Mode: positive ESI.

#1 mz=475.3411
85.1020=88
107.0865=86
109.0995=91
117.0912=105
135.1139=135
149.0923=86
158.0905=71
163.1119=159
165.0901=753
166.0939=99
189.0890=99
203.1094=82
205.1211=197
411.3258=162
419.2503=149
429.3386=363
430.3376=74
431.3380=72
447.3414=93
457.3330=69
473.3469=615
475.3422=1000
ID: Neutral losses: CH2O2 + H2O to 411.3258. Peaks explained: 411.3258 C28H43O2+, 205.1211 C13H17O2+, 165.0901 C10H13O2+, 163.1119 C11H15O+, 117.0912 C6H13O2+, 85.1020 C6H13+. Composition C29H47O5+; not identified further. Elutes at 6.6 min.

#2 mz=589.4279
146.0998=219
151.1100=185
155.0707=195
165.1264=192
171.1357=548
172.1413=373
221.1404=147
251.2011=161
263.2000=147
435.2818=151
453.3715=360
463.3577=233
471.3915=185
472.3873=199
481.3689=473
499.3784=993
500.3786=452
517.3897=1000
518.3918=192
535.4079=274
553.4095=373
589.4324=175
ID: Small ions: 155.0707 C8H11O3+. Elutes at 5.0 min.

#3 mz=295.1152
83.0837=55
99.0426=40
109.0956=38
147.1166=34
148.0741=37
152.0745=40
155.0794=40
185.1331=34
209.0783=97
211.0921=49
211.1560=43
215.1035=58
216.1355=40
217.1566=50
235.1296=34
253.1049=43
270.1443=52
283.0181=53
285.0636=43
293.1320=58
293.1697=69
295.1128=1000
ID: Neutral losses: C2H2O to 253.1049. Elutes at 4.3 min.

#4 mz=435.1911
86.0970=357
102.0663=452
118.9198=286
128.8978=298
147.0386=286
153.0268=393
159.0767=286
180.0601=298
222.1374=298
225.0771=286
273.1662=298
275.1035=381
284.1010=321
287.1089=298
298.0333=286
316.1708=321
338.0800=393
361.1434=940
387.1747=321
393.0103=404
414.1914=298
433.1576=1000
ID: Small ions: 86.0970 C5H12N+. Possible markers: 86.0970 (leucine or isoleucine immonium). Elutes at 2.0 min.

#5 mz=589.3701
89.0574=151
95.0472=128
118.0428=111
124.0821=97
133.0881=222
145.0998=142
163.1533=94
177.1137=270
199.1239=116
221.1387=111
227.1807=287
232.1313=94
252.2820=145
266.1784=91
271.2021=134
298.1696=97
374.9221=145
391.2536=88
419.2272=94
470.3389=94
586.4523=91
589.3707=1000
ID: No confident match or formula. Elutes at 5.7 min.

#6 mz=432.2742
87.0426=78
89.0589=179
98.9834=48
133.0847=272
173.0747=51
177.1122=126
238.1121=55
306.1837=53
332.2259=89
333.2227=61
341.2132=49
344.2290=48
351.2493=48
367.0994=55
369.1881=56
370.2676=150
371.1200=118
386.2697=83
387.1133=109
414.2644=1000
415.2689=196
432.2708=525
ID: Neutral losses: H2O to 414.2644. Peaks explained: 414.2644 C25H36NO4+, 386.2697 C24H36NO3+, 333.2227 C24H29O+. Best ion formula, uncertain: C25H38NO5+. (p = 0.81). Elutes at 3.9 min.

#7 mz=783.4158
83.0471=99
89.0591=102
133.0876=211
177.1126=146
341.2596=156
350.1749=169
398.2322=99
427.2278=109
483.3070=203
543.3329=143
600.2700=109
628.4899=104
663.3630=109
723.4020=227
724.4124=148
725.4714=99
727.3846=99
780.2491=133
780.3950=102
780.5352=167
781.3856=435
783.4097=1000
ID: Small ions: 89.0591 C4H9O2+. Possible markers: 89.0591 (polyethylene glycol unit). Elutes at 6.6 min.

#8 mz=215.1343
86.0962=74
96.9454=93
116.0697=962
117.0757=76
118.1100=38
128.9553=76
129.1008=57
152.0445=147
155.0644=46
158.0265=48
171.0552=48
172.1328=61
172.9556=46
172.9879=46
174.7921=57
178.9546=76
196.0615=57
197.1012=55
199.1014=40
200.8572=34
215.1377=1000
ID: Small ions: 86.0962 C5H12N+. Elutes at 0.7 min.

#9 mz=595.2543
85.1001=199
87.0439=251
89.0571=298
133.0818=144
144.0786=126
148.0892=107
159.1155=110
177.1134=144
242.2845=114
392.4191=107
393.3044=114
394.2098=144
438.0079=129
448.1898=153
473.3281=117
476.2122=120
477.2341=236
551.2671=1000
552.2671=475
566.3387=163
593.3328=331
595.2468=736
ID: Small ions: 87.0439 C4H7O2+, 85.1001 C6H13+. Elutes at 6.5 min.

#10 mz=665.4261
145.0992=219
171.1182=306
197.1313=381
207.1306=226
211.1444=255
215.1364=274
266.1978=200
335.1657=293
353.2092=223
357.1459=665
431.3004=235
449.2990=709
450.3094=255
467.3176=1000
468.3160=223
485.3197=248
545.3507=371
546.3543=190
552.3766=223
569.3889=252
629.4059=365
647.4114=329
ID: Neutral losses: H2O to 647.4114, 2 H2O to 629.4059. Elutes at 5.3 min.

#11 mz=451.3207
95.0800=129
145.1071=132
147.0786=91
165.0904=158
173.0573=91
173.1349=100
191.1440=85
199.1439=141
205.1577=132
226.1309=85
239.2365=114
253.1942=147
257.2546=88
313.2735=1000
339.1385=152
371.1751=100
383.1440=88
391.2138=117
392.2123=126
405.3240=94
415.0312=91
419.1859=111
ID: Best ion formula, uncertain: C30H43O3+. (p = 0.75). Elutes at 5.7 min.

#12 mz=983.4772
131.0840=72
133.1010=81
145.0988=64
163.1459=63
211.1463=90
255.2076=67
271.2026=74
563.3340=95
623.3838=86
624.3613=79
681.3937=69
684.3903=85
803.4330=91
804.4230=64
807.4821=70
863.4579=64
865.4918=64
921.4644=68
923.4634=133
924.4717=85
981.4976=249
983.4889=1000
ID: Best ion formula, uncertain: C47H76NaO20+. A better scan would help confirm this. (p = 0.80). Elutes at 6.8 min.

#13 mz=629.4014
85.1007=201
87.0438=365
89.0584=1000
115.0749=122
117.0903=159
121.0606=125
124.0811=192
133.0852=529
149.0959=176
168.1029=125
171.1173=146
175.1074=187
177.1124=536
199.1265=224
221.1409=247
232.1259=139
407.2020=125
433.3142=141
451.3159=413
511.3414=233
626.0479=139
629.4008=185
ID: Best ion formula, uncertain: C37H57O8+. A better scan would help confirm this. Elutes at 6.1 min.

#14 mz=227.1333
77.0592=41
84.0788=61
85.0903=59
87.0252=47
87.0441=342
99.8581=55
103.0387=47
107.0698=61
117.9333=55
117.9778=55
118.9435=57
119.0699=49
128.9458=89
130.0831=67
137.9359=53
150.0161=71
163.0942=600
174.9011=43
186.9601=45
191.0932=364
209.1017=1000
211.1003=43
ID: No confident match or formula. Elutes at 0.9 min.

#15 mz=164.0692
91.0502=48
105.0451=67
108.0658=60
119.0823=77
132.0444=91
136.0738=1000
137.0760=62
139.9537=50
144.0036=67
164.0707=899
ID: Neutral losses: CO to 136.0738. Elutes at 2.3 min.

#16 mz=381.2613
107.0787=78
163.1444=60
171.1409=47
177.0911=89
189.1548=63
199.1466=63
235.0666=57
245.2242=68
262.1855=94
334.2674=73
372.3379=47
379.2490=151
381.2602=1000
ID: Best ion formula, uncertain: C20H38NaO5+. This ion alone may not settle the call. Elutes at 6.7 min.

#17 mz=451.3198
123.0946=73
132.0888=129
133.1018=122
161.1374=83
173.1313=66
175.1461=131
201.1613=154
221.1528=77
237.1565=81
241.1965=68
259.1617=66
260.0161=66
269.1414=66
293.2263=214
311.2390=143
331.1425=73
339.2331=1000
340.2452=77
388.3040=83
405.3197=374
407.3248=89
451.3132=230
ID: Fragment formulas: 339.2331 C23H31O2+, 293.2263 C22H29+, 221.1528 C14H21O2+, 133.1018 C10H13+. Best ion formula, uncertain: C30H43O3+. (p = 0.84). Elutes at 6.5 min.

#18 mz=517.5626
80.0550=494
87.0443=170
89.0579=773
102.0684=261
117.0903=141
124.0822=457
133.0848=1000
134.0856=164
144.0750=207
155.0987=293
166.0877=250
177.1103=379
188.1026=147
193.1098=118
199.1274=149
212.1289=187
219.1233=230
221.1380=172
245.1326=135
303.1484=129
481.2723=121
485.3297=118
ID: Small ions: 87.0443 C4H7O2+. Elutes at 4.0 min.

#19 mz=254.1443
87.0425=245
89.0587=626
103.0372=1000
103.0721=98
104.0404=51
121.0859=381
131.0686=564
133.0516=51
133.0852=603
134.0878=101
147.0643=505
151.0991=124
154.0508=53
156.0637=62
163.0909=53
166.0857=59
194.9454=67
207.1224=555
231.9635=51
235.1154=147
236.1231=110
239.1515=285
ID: No confident match or formula. Elutes at 1.9 min.

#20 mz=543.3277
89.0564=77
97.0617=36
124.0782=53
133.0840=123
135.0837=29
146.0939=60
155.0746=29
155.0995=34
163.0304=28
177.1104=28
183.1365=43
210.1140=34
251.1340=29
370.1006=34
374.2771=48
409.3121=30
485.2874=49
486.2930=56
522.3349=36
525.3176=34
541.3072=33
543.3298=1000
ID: Neutral losses: H2O to 525.3176. Best ion formula, uncertain: C30H48NaO7+. This ion alone may not settle the call. Elutes at 4.5 min.

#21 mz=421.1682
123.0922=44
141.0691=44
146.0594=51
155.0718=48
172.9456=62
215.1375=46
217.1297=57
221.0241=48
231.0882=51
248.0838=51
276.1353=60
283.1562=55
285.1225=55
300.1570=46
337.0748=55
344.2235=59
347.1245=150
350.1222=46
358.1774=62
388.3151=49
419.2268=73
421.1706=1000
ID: Small ions: 141.0691 C11H9+, 123.0922 C7H11N2+. Elutes at 2.1 min.

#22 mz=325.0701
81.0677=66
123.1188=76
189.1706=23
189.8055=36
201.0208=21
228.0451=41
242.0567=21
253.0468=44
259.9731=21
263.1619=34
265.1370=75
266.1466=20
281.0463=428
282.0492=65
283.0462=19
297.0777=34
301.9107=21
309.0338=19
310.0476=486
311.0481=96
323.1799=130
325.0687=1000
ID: Composition C18H13O6+; not identified further. A better scan would help confirm this. Elutes at 5.1 min.

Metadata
Source: Homo sapiens
Mass spectrometer: maXis
Study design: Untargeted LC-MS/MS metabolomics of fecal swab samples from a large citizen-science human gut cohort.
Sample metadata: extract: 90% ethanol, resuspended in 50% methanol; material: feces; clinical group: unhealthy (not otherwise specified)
Dataset: AmericanGut3K dataset
